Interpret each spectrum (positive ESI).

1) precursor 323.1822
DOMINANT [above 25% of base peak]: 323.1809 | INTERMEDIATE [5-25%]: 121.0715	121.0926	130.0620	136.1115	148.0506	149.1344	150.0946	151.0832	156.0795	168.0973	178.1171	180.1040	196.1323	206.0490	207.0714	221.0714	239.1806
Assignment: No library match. No confident formula. Low-mass fragments fit 136.1115 C9H14N+. tR 377 s.

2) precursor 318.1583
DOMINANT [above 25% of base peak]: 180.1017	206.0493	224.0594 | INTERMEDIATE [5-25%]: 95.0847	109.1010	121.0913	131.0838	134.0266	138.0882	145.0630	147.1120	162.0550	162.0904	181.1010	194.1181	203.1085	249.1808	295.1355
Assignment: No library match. No confident formula. Low-mass fragments fit 147.1120 C6H15N2O2+, 109.1010 C8H13+, 95.0847 C7H11+. tR 428 s.

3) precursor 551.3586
DOMINANT [above 25% of base peak]: 301.1907 [C18H25N2O2+]	426.2750 [C25H36N3O3+ (loss of C7H11NO)]	427.2769	551.3588 [precursor] | INTERMEDIATE [5-25%]: 299.1738 [C18H23N2O2+]	300.1824 [C18H24N2O2+•]	302.1931	549.3423 | MINOR [below 5%]: 425.2641	428.2793
Assignment: Ion formula probably C32H47N4O4+. (p = 0.50). tR 360 s.

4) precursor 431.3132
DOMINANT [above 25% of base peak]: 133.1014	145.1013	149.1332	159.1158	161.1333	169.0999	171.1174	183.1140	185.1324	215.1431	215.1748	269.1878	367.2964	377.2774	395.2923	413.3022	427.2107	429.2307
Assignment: Ion formula C27H43O4+; adduct and structure open. tR 456 s.

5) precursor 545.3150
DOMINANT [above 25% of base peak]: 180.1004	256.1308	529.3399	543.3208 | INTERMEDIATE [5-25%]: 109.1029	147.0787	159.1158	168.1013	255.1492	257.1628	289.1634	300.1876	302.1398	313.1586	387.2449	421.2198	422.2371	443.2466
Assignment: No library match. No confident formula. Low-mass fragments fit 159.1158 C12H15+. tR 432 s.

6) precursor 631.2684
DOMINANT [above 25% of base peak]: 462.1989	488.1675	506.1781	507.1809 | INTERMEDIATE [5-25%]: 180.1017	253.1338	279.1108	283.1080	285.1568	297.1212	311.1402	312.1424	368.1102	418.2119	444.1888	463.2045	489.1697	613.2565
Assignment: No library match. Ranked ion formulas (unconfirmed): C28H43N2O14+ 0.56. If C28H43N2O14+: fragments: 613.2565 C28H41N2O13+, 311.1402 C18H19N2O3+, 283.1080 C16H15N2O3+, 253.1338 C16H17N2O+, 180.1017 C10H14NO2+. tR 409 s.

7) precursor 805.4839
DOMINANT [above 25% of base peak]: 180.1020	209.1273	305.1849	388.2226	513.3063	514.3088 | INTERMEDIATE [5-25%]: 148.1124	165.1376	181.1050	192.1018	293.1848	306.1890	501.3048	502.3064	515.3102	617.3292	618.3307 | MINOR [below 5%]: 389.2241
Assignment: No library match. No confident formula. Low-mass fragments fit 165.1376 C10H17N2+, 148.1124 C10H14N+. tR 387 s.

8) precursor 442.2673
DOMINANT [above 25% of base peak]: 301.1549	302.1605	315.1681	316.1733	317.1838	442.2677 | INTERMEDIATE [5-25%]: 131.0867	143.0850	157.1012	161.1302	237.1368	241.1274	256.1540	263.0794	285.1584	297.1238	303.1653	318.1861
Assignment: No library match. No confident formula. Low-mass fragments fit 157.1012 C12H13+, 143.0850 C11H11+. tR 401 s.

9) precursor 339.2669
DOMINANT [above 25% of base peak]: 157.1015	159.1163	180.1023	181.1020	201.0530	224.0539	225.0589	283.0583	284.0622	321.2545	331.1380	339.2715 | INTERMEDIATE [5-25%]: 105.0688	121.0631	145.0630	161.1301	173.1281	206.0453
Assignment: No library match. No confident formula. Low-mass fragments fit 159.1163 C12H15+, 157.1015 C12H13+. tR 439 s.

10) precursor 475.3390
DOMINANT [above 25% of base peak]: 165.0906 [C10H13O2+] | INTERMEDIATE [5-25%]: 119.0883	121.1006 [C9H13+]	133.1003 [C10H13+]	137.0973	145.1021	147.1175 [C11H15+]	149.0949 [C10H13O+]	161.1335	166.0934	187.1475 [C14H19+]	213.1581	473.3063 | MINOR [below 5%]: 109.1021	155.0863 [C12H11+]	159.1161 [C12H15+]	175.1089	205.1214 [C13H17O2+]
Assignment: Ion formula probably C29H47O5+. (p = 0.88). tR 461 s.

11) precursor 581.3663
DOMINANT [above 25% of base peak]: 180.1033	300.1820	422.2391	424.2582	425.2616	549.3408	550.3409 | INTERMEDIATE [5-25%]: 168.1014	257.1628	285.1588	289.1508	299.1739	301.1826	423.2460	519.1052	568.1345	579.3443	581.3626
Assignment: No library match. No confident formula. Losses from the precursor: CH4O to 549.3408. tR 364 s.

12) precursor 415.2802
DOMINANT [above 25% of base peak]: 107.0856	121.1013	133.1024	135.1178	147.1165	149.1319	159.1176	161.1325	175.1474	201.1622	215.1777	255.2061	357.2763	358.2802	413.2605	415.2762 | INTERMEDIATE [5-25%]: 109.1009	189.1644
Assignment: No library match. No confident formula. Low-mass fragments fit 161.1325 C12H17+, 149.1319 C11H17+, 147.1165 C11H15+, 121.1013 C9H13+, 109.1009 C8H13+, 107.0856 C8H11+. tR 441 s.

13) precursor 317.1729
DOMINANT [above 25% of base peak]: 133.0649 [C9H9O+ (loss of C10H16O3)]	179.0702 [C10H11O3+ (loss of C9H14O)]	317.1741 [precursor] | INTERMEDIATE [5-25%]: 91.0547 [C7H7+]	93.0656	109.1047	119.0841	134.0250	134.0739	139.0744 [C8H11O2+ (loss of C11H14O2)]	145.1086	151.0759 [C9H11O2+ (loss of C10H14O2)]	161.0610	162.0674 [C10H10O2+•]	201.1599	203.1756	219.0999	299.1630 [C19H23O3+ (loss of H2O)]
Assignment: Ion formula probably C19H25O4+. This scan alone may not settle the call. (p = 0.88). tR 442 s.

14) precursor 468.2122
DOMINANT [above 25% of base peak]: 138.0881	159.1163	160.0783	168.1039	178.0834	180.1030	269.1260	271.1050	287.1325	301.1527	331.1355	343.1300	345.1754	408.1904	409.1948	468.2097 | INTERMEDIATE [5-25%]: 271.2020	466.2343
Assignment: Ion formula probably C25H30N3O6+. This scan alone may not settle the call. tR 364 s.

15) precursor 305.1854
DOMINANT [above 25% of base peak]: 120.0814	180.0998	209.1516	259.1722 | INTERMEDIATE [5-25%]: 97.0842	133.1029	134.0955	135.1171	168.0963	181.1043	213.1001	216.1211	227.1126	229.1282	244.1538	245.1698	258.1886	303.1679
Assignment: Ion formula probably C17H25N2O3+. Much of the strong signal is not assigned to this ion. tR 423 s.

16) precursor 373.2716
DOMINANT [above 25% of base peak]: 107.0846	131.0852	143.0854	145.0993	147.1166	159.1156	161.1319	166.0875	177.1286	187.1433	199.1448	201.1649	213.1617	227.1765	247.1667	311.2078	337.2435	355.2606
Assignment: Ion formula C24H37O3+; adduct and structure open. Much of the strong signal is not assigned to this ion. tR 405 s.

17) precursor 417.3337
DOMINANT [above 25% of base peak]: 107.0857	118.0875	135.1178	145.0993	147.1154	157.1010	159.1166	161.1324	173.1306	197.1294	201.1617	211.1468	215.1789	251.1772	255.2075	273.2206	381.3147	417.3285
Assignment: Ion formula C27H45O3+; adduct and structure open. This scan alone may not settle the call. tR 433 s.

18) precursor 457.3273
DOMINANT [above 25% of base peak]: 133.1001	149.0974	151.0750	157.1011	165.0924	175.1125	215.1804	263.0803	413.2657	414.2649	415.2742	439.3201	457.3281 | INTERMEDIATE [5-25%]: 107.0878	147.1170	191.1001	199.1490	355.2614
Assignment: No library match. No confident formula. Low-mass fragments fit 157.1011 C12H13+, 147.1170 C11H15+. tR 442 s.

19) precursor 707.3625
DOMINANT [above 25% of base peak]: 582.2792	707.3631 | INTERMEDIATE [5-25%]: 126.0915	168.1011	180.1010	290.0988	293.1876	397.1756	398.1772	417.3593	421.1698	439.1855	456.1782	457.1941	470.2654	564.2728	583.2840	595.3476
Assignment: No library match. Ranked ion formulas (unconfirmed): C38H51N4O9+ 0.12. Low-mass fragments fit 126.0915 C7H12NO+. tR 389 s.

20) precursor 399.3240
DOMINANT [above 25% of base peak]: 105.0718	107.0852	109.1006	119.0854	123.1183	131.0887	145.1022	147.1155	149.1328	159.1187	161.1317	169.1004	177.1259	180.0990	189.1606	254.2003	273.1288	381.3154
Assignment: Ion formula C27H43O2+; adduct and structure open. tR 435 s.

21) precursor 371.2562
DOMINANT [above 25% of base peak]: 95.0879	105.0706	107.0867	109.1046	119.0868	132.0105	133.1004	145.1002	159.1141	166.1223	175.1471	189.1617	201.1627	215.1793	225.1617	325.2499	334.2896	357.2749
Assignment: Ion formula probably C24H35O3+. tR 438 s.

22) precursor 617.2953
DOMINANT [above 25% of base peak]: 148.0756 [C9H10NO+]	166.0854 [C9H12NO2+]	301.1528 [C17H21N2O3+] | INTERMEDIATE [5-25%]: 149.0784	167.0892	180.1012 [C10H14NO2+]	202.0811 [C7H12N3O4+]	273.1594 [C16H21N2O2+]	274.1624	281.1265 [C17H17N2O2+]	283.1429 [C17H19N2O2+]	291.1681	299.1388 [C17H19N2O3+]	302.1544	558.0222 | MINOR [below 5%]: 241.1329 [C15H17N2O+]	446.2092	492.2136
Assignment: Ion C34H41N4O7+, likely [M+H]+ of C34H40N4O7; structure open. This scan alone may not settle the call. (p = 0.76). tR 407 s.

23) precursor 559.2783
DOMINANT [above 25% of base peak]: 112.0768	121.1044	166.0851 [C9H12NO2+]	168.1011 [C9H14NO2+]	180.0986	192.1009 [C11H14NO2+]	201.0550 [C12H9O3+]	251.0705 [C16H11O3+]	298.1408 [C15H22O6+•]	326.1362	361.1080 [C22H17O5+ (loss of C11H22N2O)]	389.0925	474.1880 [C28H28NO6+ (loss of C5H11N)]	475.1913 | INTERMEDIATE [5-25%]: 235.2066 [C16H27O+]	286.1422 [C17H20NO3+]	324.1582 [C20H22NO3+]	390.1010
Assignment: Ion formula probably C33H39N2O6+. (p = 0.53). tR 458 s.
Chance of each structure for C33H38N2O6 [M+H]+: O=C(C1C=CC(c2ccc3c(c2)OCO3)C(C(=O)N2CCCC2)C1CCc1ccc2c(c1)OCO2)N1CCCCC1 (14%); other (86%)

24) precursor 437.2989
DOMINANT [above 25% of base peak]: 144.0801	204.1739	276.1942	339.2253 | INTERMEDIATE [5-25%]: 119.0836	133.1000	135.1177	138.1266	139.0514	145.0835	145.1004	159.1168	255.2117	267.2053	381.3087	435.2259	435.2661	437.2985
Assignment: Ion formula probably C24H41N2O5+. This scan alone may not settle the call. tR 419 s.

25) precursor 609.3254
DOMINANT [above 25% of base peak]: 166.0862 [C9H12NO2+]	168.1017 [C9H14NO2+]	180.1016 [C10H14NO2+]	293.1846 [C16H25N2O3+] | INTERMEDIATE [5-25%]: 148.0760 [C9H10NO+]	150.0918 [C9H12NO+]	167.0892	181.1042	273.1590 [C16H21N2O2+]	275.1743 [C16H23N2O2+]	287.1379 [C16H19N2O3+]	291.1686 [C16H23N2O3+]	294.1899	301.1528 [C17H21N2O3+]	303.1680	305.1834	484.2433 [C26H34N3O6+ (loss of C7H11NO)]	486.2590 [C26H36N3O6+ (loss of C7H9NO)]
Assignment: Ion C33H45N4O7+, likely [M+H]+ of C33H44N4O7; structure open. Likely class: Tetrapyrroles and derivatives. (p = 0.83). tR 371 s.
Chance of each structure for C33H44N4O7 [M+H]+: CCC1=C(C)C(Cc2[nH]c(Cc3[nH]c(CC4NC(=O)C(C)=C4CCO)c(C)c3CCC(=O)O)c(CCC(=O)O)c2C)NC1=O (10%); other (90%)

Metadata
Species: Homo sapiens
Instrument: maXis
Material: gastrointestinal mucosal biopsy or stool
Method: aqueous extract, maXis
Dataset: Human dataset
